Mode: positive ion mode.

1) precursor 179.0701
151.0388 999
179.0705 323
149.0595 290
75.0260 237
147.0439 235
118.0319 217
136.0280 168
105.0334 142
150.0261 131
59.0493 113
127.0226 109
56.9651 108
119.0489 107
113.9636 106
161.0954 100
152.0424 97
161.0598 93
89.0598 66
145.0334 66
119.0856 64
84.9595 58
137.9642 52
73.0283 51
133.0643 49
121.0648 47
Likely formula C10H10O3 ([M+H]+, ion C10H11O3+). tR 6.8 min.
Peak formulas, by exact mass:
- m/z 59.0493 C3H7O+ loss of C7H4O2
- m/z 73.0283 C3H5O2+ loss of C7H6O
- m/z 105.0334 C7H5O+ loss of C3H6O2
- m/z 119.0489 C8H7O+ loss of C2H4O2
- m/z 121.0648 C8H9O+ loss of C2H2O2
- m/z 133.0643 C9H9O+ loss of CH2O2
- m/z 147.0439 C9H7O2+ loss of CH4O
- m/z 149.0595 C9H9O2+ loss of CH2O
- m/z 151.0388 C8H7O3+ loss of C2H4
- m/z 161.0598 C10H9O2+ loss of H2O
- m/z 179.0705 precursor

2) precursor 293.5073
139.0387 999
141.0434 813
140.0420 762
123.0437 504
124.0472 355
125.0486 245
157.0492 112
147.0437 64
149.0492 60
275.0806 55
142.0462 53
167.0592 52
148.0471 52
Unknown. tR 7.0 min.

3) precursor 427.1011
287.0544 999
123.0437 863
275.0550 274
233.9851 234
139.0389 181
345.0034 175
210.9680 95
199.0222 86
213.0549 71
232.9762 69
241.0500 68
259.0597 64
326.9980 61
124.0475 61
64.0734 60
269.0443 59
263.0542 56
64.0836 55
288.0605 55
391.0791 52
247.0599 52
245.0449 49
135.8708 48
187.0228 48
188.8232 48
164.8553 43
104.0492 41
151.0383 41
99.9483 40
Likely formula C22H18O9 ([M+H]+, ion C22H19O9+). tR 6.8 min.
Peak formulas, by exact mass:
- m/z 123.0437 C7H7O2+
- m/z 139.0389 C7H7O3+
- m/z 151.0383 C8H7O3+
- m/z 187.0228 C7H7O6+
- m/z 213.0549 C13H9O3+
- m/z 241.0500 C14H9O4+ loss of C8H10O5
- m/z 245.0449 C13H9O5+ loss of C9H10O4
- m/z 247.0599 C13H11O5+ loss of C9H8O4
- m/z 259.0597 C14H11O5+ loss of C8H8O4
- m/z 263.0542 C13H11O6+ loss of C9H8O3
- m/z 269.0443 C15H9O5+ loss of C7H10O4
- m/z 275.0550 C14H11O6+ loss of C8H8O3
- m/z 287.0544 C15H11O6+ loss of C7H8O3
- m/z 391.0791 C22H15O7+ loss of 2 H2O

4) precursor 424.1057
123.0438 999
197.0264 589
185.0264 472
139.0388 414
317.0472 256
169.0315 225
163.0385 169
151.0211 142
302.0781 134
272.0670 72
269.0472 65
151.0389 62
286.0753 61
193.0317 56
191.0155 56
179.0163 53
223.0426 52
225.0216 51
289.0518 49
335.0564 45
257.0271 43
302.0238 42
Best ion formula, uncertain: C19H22NO8S+. tR 6.8 min.
Peak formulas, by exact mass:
- m/z 123.0438 C7H7O2+
- m/z 139.0388 C7H7O3+
- m/z 151.0211 C8H7OS+
- m/z 151.0389 C8H7O3+
- m/z 163.0385 C9H7O3+
- m/z 169.0315 C8H9O2S+
- m/z 179.0163 C9H7O2S+
- m/z 185.0264 C8H9O3S+
- m/z 191.0155 C10H7O2S+
- m/z 193.0317 C10H9O2S+
- m/z 197.0264 C9H9O3S+
- m/z 223.0426 C11H11O3S+
- m/z 225.0216 C10H9O4S+ loss of C9H13NO4
- m/z 257.0271 C14H9O3S+ loss of C5H13NO5
- m/z 269.0472 C12H13O5S+ loss of C7H9NO3
- m/z 289.0518 C15H13O4S+ loss of C4H9NO4
- m/z 302.0781 C16H14O6+•
- m/z 317.0472 C16H13O5S+ loss of C3H9NO3
- m/z 335.0564 C16H15O6S+ loss of C3H7NO2

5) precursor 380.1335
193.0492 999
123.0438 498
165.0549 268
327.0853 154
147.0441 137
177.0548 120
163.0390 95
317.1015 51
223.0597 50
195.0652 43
Best ion formula, uncertain: C18H22NO8+. This ion alone may not settle the call. tR 6.5 min.
Peak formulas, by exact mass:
- m/z 123.0438 C7H7O2+
- m/z 147.0441 C9H7O2+
- m/z 163.0390 C9H7O3+
- m/z 165.0549 C9H9O3+
- m/z 177.0548 C10H9O3+
- m/z 193.0492 C10H9O4+ loss of C8H13NO4
- m/z 195.0652 C10H11O4+ loss of C8H11NO4
- m/z 223.0597 C11H11O5+ loss of C7H11NO3
- m/z 317.1015 C17H17O6+ loss of CH5NO2
- m/z 327.0853 C18H15O6+ loss of 2 H2O + NH3

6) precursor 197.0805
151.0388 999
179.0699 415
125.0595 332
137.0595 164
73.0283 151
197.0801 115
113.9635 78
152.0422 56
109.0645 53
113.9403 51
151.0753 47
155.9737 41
[M+H]+ of C10H12O4; best candidate, uncertain: beta-Hydroxypropiovanillone, COc1cc(C(=O)CCO)ccc1O. Class: Organooxygen compounds. tR 6.6 min.
Ranked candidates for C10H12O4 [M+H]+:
- beta-Hydroxypropiovanillone, COc1cc(C(=O)CCO)ccc1O: 0.56
- 3-hydroxy-1-(3-hydroxy-4-methoxyphenyl)propan-1-one, COc1ccc(C(=O)CCO)cc1O: 0.03
- other: 0.41
Peak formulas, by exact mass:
- m/z 73.0283 C3H5O2+ loss of C7H8O2
- m/z 109.0645 C7H9O+ loss of C3H4O3
- m/z 125.0595 C7H9O2+ loss of C3H4O2
- m/z 137.0595 C8H9O2+ loss of C2H4O2
- m/z 151.0388 C8H7O3+ loss of C2H6O
- m/z 151.0753 C9H11O2+ loss of CH2O2
- m/z 179.0699 C10H11O3+ loss of H2O
- m/z 197.0801 precursor

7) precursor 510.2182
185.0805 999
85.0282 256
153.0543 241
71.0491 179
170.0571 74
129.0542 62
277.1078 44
Tentatively COc1cc(OC2OC(CO)C(O)C(O)C2OC2OC(C)C(O)C(O)C2O)cc(OC)c1OC or a related isomer (C21H32O13, [M+NH4]+). tR 6.5 min.
Peak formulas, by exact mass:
- m/z 71.0491 C4H7O+
- m/z 85.0282 C4H5O2+
- m/z 129.0542 C6H9O3+
- m/z 153.0543 C8H9O3+
- m/z 185.0805 C9H13O4+
- m/z 277.1078 C15H17O5+

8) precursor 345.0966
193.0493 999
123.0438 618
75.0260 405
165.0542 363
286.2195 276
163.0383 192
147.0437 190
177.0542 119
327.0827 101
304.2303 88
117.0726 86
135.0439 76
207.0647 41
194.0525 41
Likely formula C18H16O7 ([M+H]+, ion C18H17O7+). tR 6.6 min.
Peak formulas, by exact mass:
- m/z 123.0438 C7H7O2+
- m/z 135.0439 C8H7O2+
- m/z 147.0437 C9H7O2+ loss of C9H10O5
- m/z 163.0383 C9H7O3+ loss of C9H10O4
- m/z 165.0542 C9H9O3+ loss of C9H8O4
- m/z 177.0542 C10H9O3+ loss of C8H8O4
- m/z 193.0493 C10H9O4+ loss of C8H8O3
- m/z 207.0647 C11H11O4+ loss of C7H6O3

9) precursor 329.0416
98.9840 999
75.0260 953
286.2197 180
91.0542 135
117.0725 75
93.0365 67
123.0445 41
Best ion formula, uncertain: C15H14KO6+. This ion alone may not settle the call. tR 6.9 min.
Peak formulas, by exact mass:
- m/z 91.0542 C7H7+
- m/z 98.9840 C2H4KO2+
- m/z 123.0445 C7H7O2+

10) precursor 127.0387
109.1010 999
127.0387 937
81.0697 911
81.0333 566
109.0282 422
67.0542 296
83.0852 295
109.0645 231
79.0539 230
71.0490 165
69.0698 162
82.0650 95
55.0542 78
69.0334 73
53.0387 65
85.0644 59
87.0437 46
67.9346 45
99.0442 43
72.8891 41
Best ion formula, uncertain: C6H7O3+. tR 6.9 min.

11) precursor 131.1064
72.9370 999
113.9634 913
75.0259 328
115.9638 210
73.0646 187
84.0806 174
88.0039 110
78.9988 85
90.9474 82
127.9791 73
Fragments with one fitting formula: 84.0806 C5H10N+, 73.0646 C4H9O+. tR 6.5 min.

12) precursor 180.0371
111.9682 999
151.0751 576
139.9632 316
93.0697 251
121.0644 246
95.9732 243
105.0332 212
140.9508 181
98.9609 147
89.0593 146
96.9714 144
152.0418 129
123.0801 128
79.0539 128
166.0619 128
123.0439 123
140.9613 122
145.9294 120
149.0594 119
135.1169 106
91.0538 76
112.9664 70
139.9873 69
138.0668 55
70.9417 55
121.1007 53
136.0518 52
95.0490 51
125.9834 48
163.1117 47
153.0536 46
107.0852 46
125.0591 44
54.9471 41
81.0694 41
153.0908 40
Precursor loses CO to 152.0418. tR 6.8 min.

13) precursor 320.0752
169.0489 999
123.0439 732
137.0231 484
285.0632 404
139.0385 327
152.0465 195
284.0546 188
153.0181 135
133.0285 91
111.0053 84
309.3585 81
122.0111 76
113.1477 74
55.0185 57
Precursor loses 2 H2O to 284.0546. Tentative formulas, best first: C15H14NO7+ 0.67. Under C15H14NO7+: fragment formulas: 284.0546 C15H10NO5+, 169.0489 C8H9O4+, 153.0181 C7H5O4+, 139.0385 C7H7O3+, 137.0231 C7H5O3+, 133.0285 C8H5O2+, 123.0439 C7H7O2+, 55.0185 C3H3O+. tR 6.6 min.

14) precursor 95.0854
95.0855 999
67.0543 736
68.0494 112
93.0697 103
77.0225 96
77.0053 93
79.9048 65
The ion is C7H11+. A better scan would help confirm this. tR 6.7 min.
Peak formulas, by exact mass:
- m/z 67.0543 C5H7+ loss of C2H4
- m/z 95.0855 precursor

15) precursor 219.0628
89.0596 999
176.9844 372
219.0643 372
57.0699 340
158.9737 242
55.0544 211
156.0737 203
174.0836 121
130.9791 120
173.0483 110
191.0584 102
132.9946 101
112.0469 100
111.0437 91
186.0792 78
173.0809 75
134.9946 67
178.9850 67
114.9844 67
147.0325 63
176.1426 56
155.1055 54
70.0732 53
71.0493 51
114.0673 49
Fragments with one fitting formula: 111.0437 C6H7O2+, 89.0596 C4H9O2+, 71.0493 C4H7O+, 57.0699 C4H9+, 55.0544 C4H7+. tR 6.7 min.

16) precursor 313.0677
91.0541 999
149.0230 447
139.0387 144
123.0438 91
[M+Na]+ of C15H14O6, probably epicatechin, Oc1cc(O)c2c(c1)OC(c1ccc(O)c(O)c1)C(O)C2. Class: Flavonoids. This ion alone may not settle the call. tR 6.8 min.
Peak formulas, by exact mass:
- m/z 91.0541 C7H7+ benzyl/tropylium
- m/z 123.0438 C7H7O2+ loss of C8H7NaO4
- m/z 139.0387 C7H7O3+ loss of C8H7NaO3
- m/z 149.0230 C8H5O3+ loss of C7H9NaO3

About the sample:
Listed for the study as a whole: Aspergillaceae sp., Meruliaceae sp.
MS platform: Q Exactive Plus
Sample metadata: extract: 50/50 methanol/water; material: unwetted wood shavings
Project: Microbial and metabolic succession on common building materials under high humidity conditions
